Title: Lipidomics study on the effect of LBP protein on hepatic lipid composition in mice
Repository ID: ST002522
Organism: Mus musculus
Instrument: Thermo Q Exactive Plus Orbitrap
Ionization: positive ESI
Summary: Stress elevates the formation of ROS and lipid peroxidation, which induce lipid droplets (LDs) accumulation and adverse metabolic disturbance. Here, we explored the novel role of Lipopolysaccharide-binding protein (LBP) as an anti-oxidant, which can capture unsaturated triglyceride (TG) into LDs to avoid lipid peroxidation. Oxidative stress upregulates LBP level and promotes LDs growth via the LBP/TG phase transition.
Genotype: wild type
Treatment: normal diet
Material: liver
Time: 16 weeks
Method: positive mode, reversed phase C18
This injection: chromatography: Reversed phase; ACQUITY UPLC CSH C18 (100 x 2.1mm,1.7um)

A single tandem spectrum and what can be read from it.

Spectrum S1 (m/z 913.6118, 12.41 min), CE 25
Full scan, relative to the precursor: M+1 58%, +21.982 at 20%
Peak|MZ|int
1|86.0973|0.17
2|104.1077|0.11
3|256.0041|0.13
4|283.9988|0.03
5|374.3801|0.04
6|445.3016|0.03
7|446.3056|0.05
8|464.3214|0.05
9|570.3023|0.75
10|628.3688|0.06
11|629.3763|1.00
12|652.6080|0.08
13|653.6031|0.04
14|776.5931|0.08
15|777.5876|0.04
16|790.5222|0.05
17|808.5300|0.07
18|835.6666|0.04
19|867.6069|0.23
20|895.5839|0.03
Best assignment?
Fragments with one fitting formula: 104.1077 C5H14NO+, 86.0973 C5H12N+. No confident formula. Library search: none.
